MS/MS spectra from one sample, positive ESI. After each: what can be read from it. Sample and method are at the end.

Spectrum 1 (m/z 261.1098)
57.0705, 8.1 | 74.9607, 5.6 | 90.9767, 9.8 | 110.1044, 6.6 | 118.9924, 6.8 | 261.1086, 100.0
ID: Best ion formula, uncertain: C13H18NaO4+. Retention 1.6 min.

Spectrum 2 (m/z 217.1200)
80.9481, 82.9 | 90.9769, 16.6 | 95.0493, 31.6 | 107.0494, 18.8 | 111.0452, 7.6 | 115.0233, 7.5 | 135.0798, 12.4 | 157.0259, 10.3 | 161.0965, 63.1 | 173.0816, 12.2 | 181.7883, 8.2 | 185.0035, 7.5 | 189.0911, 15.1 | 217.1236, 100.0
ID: Unknown. Retention 2.0 min.

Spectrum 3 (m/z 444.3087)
55.0549, 13.7 (C4H7+) | 57.0704, 39.2 (C4H9+) | 73.0291, 3.3 | 80.9481, 30.5 | 82.9450, 22.3 | 83.0859, 21.9 (C6H11+) | 99.1305, 3.2 | 101.0961, 40.4 (C6H13O+) | 138.9062, 4.8 | 140.9038, 6.3 | 143.0109, 5.9 (C2H8O5P+) | 155.8842, 4.2 | 199.0731, 100.0 (C6H16O5P+) | 199.8138, 3.5 | 225.0891, 4.1 (C8H18O5P+) | 249.8892, 4.3 | 299.1618, 74.3 (C12H28O6P+ loss of C8H19NO) | 399.2502, 43.1 (C18H40O7P+ loss of C2H7N)
ID: Likely formula C20H43O7P ([M+NH4]+, ion C20H47NO7P+). (p = 0.86). Retention 2.3 min.

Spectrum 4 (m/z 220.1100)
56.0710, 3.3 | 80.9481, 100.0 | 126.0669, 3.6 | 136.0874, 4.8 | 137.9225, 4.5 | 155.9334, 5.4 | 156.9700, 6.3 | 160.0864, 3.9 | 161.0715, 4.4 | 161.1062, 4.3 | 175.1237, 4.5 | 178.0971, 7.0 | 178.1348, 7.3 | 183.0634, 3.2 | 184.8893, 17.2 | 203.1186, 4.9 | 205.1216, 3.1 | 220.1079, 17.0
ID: Best ion formula, uncertain: C11H19KNO+. Another ion of the same compound would help confirm this. Some main peaks are unassigned, so the spectrum may be mixed. Retention 2.8 min.

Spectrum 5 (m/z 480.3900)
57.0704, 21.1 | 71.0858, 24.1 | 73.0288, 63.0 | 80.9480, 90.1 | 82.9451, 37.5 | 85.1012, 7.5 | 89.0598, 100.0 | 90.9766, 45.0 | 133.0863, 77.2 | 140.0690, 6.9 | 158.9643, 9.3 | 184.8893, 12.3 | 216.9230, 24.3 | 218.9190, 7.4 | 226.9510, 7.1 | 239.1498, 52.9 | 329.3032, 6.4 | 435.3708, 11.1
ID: No annotation. Retention 2.8 min.

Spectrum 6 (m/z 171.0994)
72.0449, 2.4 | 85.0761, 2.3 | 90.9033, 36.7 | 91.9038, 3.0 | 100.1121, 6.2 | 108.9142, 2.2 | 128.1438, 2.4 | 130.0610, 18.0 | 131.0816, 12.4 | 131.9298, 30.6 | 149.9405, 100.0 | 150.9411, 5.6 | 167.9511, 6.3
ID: Unassigned. Retention 2.9 min.

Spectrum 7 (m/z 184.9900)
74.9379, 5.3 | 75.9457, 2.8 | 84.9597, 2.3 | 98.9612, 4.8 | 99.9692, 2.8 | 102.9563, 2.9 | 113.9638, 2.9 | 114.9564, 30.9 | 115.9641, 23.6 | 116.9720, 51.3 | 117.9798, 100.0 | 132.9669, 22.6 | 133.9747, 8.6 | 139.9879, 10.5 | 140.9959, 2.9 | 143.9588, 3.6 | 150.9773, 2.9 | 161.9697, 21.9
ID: Likely inorganic or metal-containing ion. (p = 0.80). Retention 3.0 min.

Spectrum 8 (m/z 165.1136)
57.0340, 4.0 | 69.0338, 41.6 | 83.0493, 10.3 | 83.0605, 19.4 (C4H7N2+ loss of C4H6N2) | 85.0285, 12.9 | 87.0441, 7.4 | 99.0442, 8.0 | 107.0606, 24.3 (C6H7N2+ loss of C2H6N2) | 111.0440, 10.1 | 124.0870, 100.0 (C6H10N3+ loss of C2H3N) | 125.0713, 8.1 | 125.0819, 8.9 (C5H9N4+ loss of C3H4) | 129.0554, 4.2 | 141.9783, 4.5 | 142.9671, 11.9 | 147.0652, 4.3 | 148.0868, 40.1 (C8H10N3+ loss of NH3) | 165.1136, 31.2 (C8H13N4+ precursor)
ID: Best ion formula, uncertain: C8H13N4+. (p = 0.86). Retention 4.5 min.

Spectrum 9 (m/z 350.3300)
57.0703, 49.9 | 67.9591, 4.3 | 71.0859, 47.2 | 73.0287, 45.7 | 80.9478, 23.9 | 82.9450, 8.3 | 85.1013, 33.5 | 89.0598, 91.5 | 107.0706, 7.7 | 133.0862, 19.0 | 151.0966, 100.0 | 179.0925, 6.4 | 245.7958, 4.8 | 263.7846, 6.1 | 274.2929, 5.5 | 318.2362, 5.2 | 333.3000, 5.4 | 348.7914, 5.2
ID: Not annotated. Retention 5.5 min.

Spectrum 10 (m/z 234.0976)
55.0027, 4.2 | 73.0287, 100.0 (C3H5O2+ loss of C6H11NO4) | 80.0901, 4.7 | 124.0875, 8.7 | 136.1656, 4.8 | 150.0667, 8.3 | 151.0706, 10.7 | 174.0770, 36.4 (C7H12NO4+ loss of C2H4O2) | 175.0865, 6.3 | 175.1243, 6.9 | 188.0918, 38.5 (C8H14NO4+ loss of CH2O2) | 190.0993, 4.8 | 191.0931, 6.2 | 216.1130, 4.8 | 234.0983, 23.5 (C9H16NO6+ precursor)
ID: Likely formula C9H15NO6 ([M+H]+, ion C9H16NO6+). (p = 0.78). Retention 5.7 min.

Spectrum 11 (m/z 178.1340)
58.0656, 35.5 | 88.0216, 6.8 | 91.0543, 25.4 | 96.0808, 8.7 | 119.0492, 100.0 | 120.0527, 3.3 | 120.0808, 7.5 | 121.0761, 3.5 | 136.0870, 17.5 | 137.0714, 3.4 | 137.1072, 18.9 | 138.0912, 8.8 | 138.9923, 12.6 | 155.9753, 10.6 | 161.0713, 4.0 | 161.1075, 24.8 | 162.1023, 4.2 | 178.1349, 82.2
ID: Best ion formula, uncertain: C10H16N3+. Another ion of the same compound would help confirm this. Retention 5.8 min.

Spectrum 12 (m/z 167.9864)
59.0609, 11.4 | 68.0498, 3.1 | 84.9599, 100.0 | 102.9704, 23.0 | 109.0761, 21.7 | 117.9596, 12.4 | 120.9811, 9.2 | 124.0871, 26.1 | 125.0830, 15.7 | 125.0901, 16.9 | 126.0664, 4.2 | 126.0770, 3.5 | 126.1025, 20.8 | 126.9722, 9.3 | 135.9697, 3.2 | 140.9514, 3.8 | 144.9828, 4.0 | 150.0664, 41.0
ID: Likely inorganic or metal-containing ion. This scan alone may not settle the call. (p = 0.78). Retention 6.0 min.

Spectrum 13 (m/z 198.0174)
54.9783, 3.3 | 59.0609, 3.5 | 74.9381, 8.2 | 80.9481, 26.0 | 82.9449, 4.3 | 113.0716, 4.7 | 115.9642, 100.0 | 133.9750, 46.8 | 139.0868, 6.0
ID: Likely inorganic or metal-containing ion. (p = 0.80). Retention 6.0 min.

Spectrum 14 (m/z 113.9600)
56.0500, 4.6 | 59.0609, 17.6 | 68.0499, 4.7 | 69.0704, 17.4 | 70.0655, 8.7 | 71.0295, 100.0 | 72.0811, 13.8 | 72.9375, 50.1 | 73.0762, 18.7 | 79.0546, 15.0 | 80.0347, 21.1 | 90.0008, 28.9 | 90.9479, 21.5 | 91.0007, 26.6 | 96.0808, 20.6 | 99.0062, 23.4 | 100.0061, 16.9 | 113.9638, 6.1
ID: Unassigned. Retention 6.1 min.

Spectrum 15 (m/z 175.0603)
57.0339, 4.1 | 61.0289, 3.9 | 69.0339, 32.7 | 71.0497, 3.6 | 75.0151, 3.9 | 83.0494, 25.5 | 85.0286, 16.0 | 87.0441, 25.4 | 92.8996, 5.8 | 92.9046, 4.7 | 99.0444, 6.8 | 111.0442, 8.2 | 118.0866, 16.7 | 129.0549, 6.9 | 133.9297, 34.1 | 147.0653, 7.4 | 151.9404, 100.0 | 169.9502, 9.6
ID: Likely formula C7H10O5 ([M+H]+, ion C7H11O5+). Some main peaks are unassigned, so the spectrum may be mixed. Retention 6.1 min.

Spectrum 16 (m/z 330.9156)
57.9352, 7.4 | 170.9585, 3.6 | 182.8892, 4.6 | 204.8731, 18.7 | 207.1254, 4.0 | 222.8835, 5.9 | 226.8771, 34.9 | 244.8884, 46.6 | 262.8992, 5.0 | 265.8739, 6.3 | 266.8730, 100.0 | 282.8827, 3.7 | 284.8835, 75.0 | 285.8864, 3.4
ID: Likely inorganic or metal-containing ion. (p = 0.80). Retention 6.2 min.

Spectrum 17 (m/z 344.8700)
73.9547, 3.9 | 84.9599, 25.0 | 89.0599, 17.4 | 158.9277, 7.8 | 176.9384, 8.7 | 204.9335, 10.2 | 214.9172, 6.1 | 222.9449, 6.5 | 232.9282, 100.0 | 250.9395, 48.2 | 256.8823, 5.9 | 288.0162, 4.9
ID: Likely inorganic or metal-containing ion. (p = 0.80). Retention 6.5 min.

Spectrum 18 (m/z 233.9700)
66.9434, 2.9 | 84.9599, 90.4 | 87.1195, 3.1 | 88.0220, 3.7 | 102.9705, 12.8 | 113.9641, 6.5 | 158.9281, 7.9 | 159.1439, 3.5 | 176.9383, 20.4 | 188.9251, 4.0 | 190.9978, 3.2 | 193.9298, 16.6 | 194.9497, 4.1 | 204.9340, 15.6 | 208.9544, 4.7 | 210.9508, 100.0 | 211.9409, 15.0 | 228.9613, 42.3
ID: Likely inorganic or metal-containing ion. (p = 0.80). Retention 6.6 min.

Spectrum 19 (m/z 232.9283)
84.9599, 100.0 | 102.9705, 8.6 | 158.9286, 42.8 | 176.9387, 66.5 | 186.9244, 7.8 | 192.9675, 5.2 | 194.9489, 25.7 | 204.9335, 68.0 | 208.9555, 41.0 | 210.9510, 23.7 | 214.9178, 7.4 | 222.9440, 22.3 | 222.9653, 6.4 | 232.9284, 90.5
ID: Likely inorganic or metal-containing ion. (p = 0.80). Retention 6.8 min.

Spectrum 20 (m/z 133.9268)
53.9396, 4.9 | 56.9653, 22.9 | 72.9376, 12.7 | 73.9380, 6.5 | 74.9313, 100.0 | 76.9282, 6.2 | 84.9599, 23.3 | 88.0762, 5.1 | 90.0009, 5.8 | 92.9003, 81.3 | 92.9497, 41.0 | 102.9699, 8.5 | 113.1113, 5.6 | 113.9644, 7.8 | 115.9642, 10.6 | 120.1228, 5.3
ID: Likely inorganic or metal-containing ion. (p = 0.80). Retention 7.0 min.

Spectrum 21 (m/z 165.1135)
57.0340, 5.0 | 69.0338, 42.7 | 83.0493, 15.8 | 83.0607, 18.4 (C4H7N2+ loss of C4H6N2) | 85.0285, 18.4 | 87.0439, 4.2 | 99.0443, 5.6 | 107.0604, 29.2 (C6H7N2+ loss of C2H6N2) | 111.0440, 5.2 | 124.0870, 100.0 (C6H10N3+ loss of C2H3N) | 125.0711, 9.4 | 125.0820, 4.7 (C5H9N4+ loss of C3H4) | 141.9785, 17.5 | 142.9669, 11.8 | 142.9777, 4.7 | 147.0652, 5.0 | 148.0869, 47.5 (C8H10N3+ loss of NH3) | 165.1138, 32.2 (C8H13N4+ precursor)
ID: Best ion formula, uncertain: C8H13N4+. (p = 0.86). Retention 7.7 min.

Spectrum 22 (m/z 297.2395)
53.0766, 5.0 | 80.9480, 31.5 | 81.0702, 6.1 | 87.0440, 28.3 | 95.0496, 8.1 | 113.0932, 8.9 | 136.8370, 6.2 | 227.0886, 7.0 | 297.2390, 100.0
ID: Not annotated. Retention 9.2 min.

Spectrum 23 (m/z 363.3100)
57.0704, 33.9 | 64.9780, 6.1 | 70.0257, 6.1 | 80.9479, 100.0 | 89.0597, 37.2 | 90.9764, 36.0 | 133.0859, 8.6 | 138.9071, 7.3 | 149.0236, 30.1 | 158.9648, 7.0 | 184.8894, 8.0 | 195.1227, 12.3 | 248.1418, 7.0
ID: The ion is C20H43O5+. Some main peaks are unassigned, so the spectrum may be mixed. Retention 9.2 min.

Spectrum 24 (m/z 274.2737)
57.0703, 1.9 (C4H9+) | 70.0656, 1.7 | 80.9481, 14.0 | 88.0759, 10.0 | 106.0862, 4.0 | 164.0312, 1.7 | 224.7861, 1.8 | 256.2643, 8.7 (C16H34NO+ loss of H2O) | 274.2739, 100.0 (C16H36NO2+ precursor)
ID: The ion is C16H36NO2+. (p = 0.99). Retention 9.3 min.

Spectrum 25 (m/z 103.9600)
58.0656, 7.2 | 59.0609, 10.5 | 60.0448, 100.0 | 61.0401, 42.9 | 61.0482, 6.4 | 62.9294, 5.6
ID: Not annotated. Retention 9.6 min.

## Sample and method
Mass spectrometer: Q Exactive
Run type: blank
Method: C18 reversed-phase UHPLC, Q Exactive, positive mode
Title: EMP 500 Metabolomics
